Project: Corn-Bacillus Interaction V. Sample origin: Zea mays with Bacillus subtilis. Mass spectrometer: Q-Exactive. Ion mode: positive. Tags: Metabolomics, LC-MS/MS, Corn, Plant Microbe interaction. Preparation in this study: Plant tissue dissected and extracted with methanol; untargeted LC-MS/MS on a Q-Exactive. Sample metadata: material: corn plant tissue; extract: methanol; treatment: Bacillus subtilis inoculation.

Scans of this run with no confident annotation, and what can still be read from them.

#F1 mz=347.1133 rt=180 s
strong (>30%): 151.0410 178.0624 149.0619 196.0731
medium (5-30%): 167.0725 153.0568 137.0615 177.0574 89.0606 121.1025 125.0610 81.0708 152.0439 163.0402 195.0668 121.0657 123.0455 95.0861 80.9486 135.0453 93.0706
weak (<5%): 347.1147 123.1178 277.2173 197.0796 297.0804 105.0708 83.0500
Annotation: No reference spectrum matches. No formula scored well. Low-mass fragments fit 95.0861 C7H11+, 93.0706 C7H9+.

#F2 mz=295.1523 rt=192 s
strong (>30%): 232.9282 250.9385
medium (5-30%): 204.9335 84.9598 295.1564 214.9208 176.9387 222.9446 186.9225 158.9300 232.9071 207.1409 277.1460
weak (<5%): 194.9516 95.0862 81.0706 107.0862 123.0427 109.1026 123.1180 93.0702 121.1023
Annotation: Likely formula C14H24O5 ([M+Na]+, ion C14H24NaO5+). Some main peaks are unassigned, so the spectrum may be mixed.

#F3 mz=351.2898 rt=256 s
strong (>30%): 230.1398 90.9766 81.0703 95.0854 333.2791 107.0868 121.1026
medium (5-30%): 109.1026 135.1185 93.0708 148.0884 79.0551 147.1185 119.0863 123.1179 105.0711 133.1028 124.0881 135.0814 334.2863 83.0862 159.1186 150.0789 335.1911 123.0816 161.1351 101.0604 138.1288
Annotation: Composition C22H39O3+; not identified further. This scan alone may not settle the call.

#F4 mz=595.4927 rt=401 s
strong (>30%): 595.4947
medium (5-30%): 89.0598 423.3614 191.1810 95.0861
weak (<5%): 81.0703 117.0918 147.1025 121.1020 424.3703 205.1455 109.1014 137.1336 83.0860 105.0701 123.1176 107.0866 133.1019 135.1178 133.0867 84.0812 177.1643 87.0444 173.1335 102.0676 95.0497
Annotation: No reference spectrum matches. No formula scored well. Low-mass fragments fit 109.1014 C8H13+, 105.0701 C8H9+, 95.0861 C7H11+, 95.0497 C6H7O+, 89.0598 C4H9O2+, 87.0444 C4H7O2+, 84.0812 C5H10N+, 83.0860 C6H11+, 81.0703 C6H9+. Commonly read as 89.0598 (polyethylene glycol unit), though other structures fit.

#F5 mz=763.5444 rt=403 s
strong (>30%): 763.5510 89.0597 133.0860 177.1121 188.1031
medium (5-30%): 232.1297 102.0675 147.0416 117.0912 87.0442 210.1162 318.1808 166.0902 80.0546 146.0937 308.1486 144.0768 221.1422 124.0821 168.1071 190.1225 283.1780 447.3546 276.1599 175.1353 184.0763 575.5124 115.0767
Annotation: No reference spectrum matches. No formula scored well. Low-mass fragments fit 144.0768 C5H10N3O2+, 133.0860 C6H13O3+, 117.0912 C6H13O2+, 89.0597 C4H9O2+, 87.0442 C4H7O2+. Commonly read as 133.0860 (polyethylene glycol unit), 89.0597 (polyethylene glycol unit), though other structures fit.

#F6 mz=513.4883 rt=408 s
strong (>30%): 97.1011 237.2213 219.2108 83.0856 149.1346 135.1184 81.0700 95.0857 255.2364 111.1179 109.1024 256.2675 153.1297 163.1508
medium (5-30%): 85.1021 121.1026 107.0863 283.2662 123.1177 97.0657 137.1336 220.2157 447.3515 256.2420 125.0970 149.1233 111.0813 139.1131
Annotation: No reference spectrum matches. Candidate ion formulas, none certain: C32H65O4+ (40% of fragment height). Low-mass fragments fit 97.1011 C7H13+, 95.0857 C7H11+, 83.0856 C6H11+, 81.0700 C6H9+.

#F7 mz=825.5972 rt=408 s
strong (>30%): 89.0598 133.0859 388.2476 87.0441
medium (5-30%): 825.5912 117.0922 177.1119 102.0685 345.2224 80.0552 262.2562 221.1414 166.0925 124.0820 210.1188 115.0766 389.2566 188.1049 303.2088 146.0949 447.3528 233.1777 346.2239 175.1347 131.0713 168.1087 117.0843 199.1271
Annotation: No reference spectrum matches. No formula scored well. Low-mass fragments fit 133.0859 C6H13O3+, 89.0598 C4H9O2+, 87.0441 C4H7O2+. Commonly read as 133.0859 (polyethylene glycol unit), 89.0598 (polyethylene glycol unit), though other structures fit.
